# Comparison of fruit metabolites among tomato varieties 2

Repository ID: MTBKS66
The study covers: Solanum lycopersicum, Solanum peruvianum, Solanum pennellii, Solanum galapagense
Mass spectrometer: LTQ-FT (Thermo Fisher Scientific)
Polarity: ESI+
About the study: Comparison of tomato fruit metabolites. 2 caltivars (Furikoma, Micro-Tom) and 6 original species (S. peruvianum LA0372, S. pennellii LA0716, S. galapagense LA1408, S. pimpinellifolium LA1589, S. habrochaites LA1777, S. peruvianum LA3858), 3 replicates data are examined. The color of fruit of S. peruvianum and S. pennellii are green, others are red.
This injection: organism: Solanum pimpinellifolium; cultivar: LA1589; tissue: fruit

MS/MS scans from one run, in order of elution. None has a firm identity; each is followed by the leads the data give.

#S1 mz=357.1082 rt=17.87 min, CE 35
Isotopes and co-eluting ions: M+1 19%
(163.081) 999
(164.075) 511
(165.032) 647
Best ion formula, uncertain: C16H19O9+. The selected precursor is its M+2 isotope peak.

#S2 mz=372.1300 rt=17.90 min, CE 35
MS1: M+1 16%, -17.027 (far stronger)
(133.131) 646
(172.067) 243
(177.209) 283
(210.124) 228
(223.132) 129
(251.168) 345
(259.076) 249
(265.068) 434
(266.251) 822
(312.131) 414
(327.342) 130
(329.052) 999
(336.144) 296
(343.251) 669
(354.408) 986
The ion is C16H22NO9+. Another ion of the same compound would help confirm this. Some main peaks are unassigned, so the spectrum may be mixed.

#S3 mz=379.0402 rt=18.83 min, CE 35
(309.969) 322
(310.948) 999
Likely inorganic or metal-containing ion. This scan alone may not settle the call.

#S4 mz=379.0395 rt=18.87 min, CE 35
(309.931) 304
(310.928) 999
Likely inorganic or metal-containing ion. This scan alone may not settle the call.

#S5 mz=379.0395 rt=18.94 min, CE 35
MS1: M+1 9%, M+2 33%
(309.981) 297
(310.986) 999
Likely inorganic or metal-containing ion. This scan alone may not settle the call.

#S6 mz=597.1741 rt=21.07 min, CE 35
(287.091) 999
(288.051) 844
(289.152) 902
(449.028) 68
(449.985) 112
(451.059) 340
Best ion formula, uncertain: C27H31O15+. The selected precursor is its M+2 isotope peak.

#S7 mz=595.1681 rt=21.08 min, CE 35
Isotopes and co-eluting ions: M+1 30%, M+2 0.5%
(287.055) 999 (C15H11O6+)
(448.974) 181
Best ion formula, uncertain: C27H31O15+.
Possible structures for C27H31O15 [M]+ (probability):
- Cyanidin-3-O-rutinoside, CC1OC(OCC2OC(Oc3cc4c(O)cc(O)cc4[o+]c3-c3ccc(O)c(O)c3)C(O)C(O)C2O)C(O)C(O)C1O, p=0.32
- not listed, p=0.68

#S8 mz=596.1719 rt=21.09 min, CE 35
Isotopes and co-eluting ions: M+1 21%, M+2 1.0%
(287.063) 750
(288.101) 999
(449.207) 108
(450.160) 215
Best ion formula, uncertain: C27H31O15+. The selected precursor is its M+1 isotope peak.

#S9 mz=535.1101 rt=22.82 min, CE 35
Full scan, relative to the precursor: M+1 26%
(287.054) 999 (C15H11O6+)
Best ion formula, uncertain: C24H23O14+.
Possible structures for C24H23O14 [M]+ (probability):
- O=C(O)CC(=O)OCC1OC(Oc2cc3c(O)cc(O)cc3[o+]c2-c2ccc(O)c(O)c2)C(O)C(O)C1O, p=0.18
- not listed, p=0.82

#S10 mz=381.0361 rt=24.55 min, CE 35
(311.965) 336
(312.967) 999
Likely inorganic or metal-containing ion. This scan alone may not settle the call.

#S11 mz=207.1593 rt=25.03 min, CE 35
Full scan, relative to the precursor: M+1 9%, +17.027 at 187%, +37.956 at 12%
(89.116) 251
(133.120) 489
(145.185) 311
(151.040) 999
Best ion formula, uncertain: C10H23O4+. This scan alone may not settle the call. Some main peaks are unassigned, so the spectrum may be mixed.

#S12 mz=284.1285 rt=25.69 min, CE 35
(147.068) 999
Likely siloxane background ion. This scan alone may not settle the call.

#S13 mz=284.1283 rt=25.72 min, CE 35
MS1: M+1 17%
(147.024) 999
Likely siloxane background ion. This scan alone may not settle the call.

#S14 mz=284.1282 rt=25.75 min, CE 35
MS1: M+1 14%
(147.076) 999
Likely siloxane background ion. This scan alone may not settle the call.

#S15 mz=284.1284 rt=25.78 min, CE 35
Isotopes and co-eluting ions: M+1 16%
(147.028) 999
Likely siloxane background ion. This scan alone may not settle the call.

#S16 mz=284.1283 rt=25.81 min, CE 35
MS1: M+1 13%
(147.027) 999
Likely siloxane background ion. This scan alone may not settle the call.

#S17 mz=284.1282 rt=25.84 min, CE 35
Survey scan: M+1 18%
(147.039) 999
Likely siloxane background ion. This scan alone may not settle the call.

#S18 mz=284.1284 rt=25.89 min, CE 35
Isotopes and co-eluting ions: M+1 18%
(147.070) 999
Likely siloxane background ion. This scan alone may not settle the call.

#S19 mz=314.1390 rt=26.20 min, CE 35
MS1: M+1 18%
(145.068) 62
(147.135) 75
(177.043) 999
Likely feruloyltyramine, COc1cc(C=CC(=O)NCCc2ccc(O)cc2)ccc1O or a close isomer (C18H19NO4, [M+H]+). This scan alone may not settle the call.
Possible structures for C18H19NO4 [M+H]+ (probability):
- feruloyltyramine, COc1cc(C=CC(=O)NCCc2ccc(O)cc2)ccc1O, p=0.16
- COc1ccc(C=CC(=O)NCCc2ccc(O)cc2)cc1O, p=0.04
- not listed, p=0.80

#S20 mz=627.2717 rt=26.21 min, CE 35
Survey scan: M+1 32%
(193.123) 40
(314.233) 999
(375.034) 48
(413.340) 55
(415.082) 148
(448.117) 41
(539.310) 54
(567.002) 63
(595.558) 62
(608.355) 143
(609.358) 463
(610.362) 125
Best ion formula, uncertain: C36H39N2O8+. Another ion of the same compound would help confirm this.

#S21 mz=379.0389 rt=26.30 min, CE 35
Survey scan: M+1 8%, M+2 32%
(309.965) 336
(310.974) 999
Likely inorganic or metal-containing ion. This scan alone may not settle the call.

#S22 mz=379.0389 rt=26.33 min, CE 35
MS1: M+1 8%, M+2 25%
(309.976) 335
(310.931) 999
Likely inorganic or metal-containing ion. This scan alone may not settle the call.

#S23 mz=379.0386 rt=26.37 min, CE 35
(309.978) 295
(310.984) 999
Likely inorganic or metal-containing ion. This scan alone may not settle the call.

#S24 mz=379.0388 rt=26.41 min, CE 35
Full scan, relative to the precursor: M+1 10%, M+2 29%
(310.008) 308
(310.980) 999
Likely inorganic or metal-containing ion. This scan alone may not settle the call.

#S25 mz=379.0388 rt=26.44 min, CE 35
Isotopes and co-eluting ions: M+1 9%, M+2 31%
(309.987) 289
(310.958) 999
Likely inorganic or metal-containing ion. This scan alone may not settle the call.
